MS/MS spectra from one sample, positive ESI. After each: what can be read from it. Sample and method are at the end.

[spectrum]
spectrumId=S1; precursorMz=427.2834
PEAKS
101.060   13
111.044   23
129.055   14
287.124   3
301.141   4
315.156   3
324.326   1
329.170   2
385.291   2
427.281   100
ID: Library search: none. Formula candidates: C20H44O7P+, score 0.19. Low-mass fragments fit 111.044 C6H7O2+, 101.060 C5H9O2+. Observed at 31.9 min.

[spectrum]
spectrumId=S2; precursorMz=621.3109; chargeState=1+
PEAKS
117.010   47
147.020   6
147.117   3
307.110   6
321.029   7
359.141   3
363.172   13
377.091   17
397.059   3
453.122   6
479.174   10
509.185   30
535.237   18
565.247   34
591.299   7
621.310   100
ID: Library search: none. Formula candidates: C33H51O7P2+, score 0.26. Neutral losses: CH2O to 591.299, C4H8 to 565.247. Low-mass fragments fit 147.117 C11H15+. Observed at 31.9 min.

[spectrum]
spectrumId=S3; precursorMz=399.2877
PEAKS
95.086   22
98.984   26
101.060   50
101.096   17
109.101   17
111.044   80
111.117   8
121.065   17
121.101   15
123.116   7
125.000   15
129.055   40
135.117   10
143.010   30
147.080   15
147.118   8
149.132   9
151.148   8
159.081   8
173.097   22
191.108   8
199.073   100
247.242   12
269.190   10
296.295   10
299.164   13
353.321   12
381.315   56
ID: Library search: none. Formula: undetermined. Low-mass fragments fit 151.148 C11H19+, 149.132 C11H17+, 147.118 C11H15+, 135.117 C10H15+, 129.055 C6H9O3+, 121.101 C9H13+, 121.065 C8H9O+, 111.117 C8H15+, 111.044 C6H7O2+, 109.101 C8H13+, 101.096 C6H13O+, 101.060 C5H9O2+, 95.086 C7H11+. Observed at 32.1 min.

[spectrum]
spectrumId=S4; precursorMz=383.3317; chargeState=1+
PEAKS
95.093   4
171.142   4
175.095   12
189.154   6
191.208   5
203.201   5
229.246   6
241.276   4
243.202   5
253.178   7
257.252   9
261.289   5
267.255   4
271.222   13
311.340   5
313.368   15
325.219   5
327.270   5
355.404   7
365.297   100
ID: Composition C27H43O+; not identified further. A better scan would help confirm this. Much of the strong signal is not assigned to this ion. Observed at 32.3 min.

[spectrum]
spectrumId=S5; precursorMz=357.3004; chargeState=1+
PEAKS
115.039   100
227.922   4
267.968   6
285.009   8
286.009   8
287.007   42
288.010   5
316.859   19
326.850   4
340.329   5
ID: Best ion formula, uncertain: C21H41O4+. Observed at 32.3 min.
Peaks: 115.039 C5H7O3+

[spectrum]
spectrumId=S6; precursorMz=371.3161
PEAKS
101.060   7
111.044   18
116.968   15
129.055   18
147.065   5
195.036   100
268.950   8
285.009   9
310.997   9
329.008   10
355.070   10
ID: Composition C22H43O4+; not identified further. Much of the strong signal is not assigned to this ion. Observed at 32.5 min.

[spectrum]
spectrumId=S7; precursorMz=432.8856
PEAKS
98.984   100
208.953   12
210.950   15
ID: Likely inorganic or metal-containing ion. Observed at 32.5 min.

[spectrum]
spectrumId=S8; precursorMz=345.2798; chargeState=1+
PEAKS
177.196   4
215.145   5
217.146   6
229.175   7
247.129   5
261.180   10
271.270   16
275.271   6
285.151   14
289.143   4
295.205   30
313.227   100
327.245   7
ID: Composition C23H37O2+; not identified further. A better scan would help confirm this. Much of the strong signal is not assigned to this ion. Observed at 32.7 min.

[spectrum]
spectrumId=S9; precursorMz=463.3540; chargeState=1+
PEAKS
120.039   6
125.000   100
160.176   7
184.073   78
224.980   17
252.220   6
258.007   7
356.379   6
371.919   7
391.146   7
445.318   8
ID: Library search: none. Formula candidates: C25H52O5P+, score 0.08. Observed at 32.8 min.

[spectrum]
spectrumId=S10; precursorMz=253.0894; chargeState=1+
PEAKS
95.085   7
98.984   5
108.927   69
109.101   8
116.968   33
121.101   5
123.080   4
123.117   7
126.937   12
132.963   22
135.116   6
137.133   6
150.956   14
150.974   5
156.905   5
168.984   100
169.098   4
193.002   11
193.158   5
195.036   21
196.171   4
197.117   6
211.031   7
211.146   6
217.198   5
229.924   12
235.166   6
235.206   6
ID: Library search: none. Formula: undetermined. Low-mass fragments fit 123.117 C9H15+, 109.101 C8H13+, 95.085 C7H11+. Observed at 32.8 min.

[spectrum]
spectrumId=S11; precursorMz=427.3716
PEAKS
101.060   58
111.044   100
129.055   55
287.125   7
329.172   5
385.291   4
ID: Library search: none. Formula: undetermined. Low-mass fragments fit 129.055 C6H9O3+, 111.044 C6H7O2+, 101.060 C5H9O2+. Observed at 32.9 min.

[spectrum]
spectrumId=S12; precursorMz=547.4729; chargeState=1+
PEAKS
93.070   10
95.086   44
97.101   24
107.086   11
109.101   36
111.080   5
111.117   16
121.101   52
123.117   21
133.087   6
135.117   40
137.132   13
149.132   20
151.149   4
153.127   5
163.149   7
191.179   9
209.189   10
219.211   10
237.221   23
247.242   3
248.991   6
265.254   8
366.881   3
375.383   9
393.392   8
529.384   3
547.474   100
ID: Ion C35H63O4+, likely [M+H-H2O]+ of C35H64O5; structure open. Observed at 33.0 min.
Peaks: 93.070 C7H9+; 95.086 C7H11+; 97.101 C7H13+; 107.086 C8H11+; 109.101 C8H13+; 111.080 C7H11O+; 111.117 C8H15+; 121.101 C9H13+; 123.117 C9H15+; 135.117 C10H15+; 137.132 C10H17+; 149.132 C11H17+; 151.149 C11H19+; 153.127 C10H17O+; 163.149 C12H19+; 191.179 C14H23+; 209.189 C14H25O+; 219.211 C16H27+; 237.221 C16H29O+; 247.242 C18H31+; 547.474 precursor

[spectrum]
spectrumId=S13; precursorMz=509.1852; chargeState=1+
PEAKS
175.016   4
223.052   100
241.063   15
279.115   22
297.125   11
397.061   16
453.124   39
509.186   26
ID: Likely metal adduct ion. Observed at 33.4 min.

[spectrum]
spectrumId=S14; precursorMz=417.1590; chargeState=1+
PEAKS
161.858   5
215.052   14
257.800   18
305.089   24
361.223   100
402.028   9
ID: Best ion formula, uncertain: C19H31O6P2+. A better scan would help confirm this. Much of the strong signal is not assigned to this ion. Observed at 33.8 min.

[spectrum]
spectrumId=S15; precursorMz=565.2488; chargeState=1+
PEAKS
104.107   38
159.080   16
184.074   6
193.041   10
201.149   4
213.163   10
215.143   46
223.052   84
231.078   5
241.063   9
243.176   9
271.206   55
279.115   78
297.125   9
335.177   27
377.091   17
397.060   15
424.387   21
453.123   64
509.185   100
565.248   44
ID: Best ion formula, uncertain: C29H43O7P2+. Observed at 34.2 min.
Peaks: 159.080 C11H11O+; 201.149 C11H21O3+; 213.163 C16H21+; 215.143 C15H19O+; 223.052 C11H12O3P+; 231.078 C10H16O4P+; 241.063 C11H14O4P+; 243.176 C17H23O+; 271.206 C19H27O+; 279.115 C15H20O3P+; 297.125 C15H22O4P+; 335.177 C19H28O3P+; 377.091 C15H23O7P2+ (loss of C14H20); 397.060 C17H19O7P2+ (loss of C12H24); 453.123 C21H27O7P2+ (loss of C8H16); 509.185 C25H35O7P2+ (loss of C4H8); 565.248 precursor

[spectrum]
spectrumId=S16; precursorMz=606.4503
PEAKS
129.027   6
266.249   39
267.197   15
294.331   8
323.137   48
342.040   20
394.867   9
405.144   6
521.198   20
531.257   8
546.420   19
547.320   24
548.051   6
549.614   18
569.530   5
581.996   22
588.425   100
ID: Composition C32H65NO7P+; not identified further. A better scan would help confirm this. Observed at 34.6 min.

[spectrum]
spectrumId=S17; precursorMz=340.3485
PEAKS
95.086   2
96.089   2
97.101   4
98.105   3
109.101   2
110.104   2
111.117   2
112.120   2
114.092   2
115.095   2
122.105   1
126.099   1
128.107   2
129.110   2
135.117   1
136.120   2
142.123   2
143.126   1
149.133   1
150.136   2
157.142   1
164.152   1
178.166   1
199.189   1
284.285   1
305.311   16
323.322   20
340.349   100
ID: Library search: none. Formula: undetermined. Neutral losses: NH3 to 323.322, H2O + NH3 to 305.311. Low-mass fragments fit 135.117 C10H15+, 128.107 C7H14NO+, 114.092 C6H12NO+, 111.117 C8H15+, 109.101 C8H13+, 97.101 C7H13+, 95.086 C7H11+. Observed at 34.6 min.

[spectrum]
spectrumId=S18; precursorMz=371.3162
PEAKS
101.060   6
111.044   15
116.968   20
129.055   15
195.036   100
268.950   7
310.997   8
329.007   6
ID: Composition C22H43O4+; not identified further. Much of the strong signal is not assigned to this ion. Observed at 35.0 min.

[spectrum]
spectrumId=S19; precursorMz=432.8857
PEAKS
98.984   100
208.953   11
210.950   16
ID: Likely inorganic or metal-containing ion. Observed at 35.1 min.

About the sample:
Sample origin: Homo sapiens
Acquired on: LTQ Orbitrap Velos
Method: lipidomics LC-MS/MS, positive mode, C18 column, LTQ Orbitrap Velos
Material: cultured lung cells, lipid extract
Extract: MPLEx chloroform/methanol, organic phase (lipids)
Time: 36 h
Strain: Calu-3
Treatment: mock infection
Data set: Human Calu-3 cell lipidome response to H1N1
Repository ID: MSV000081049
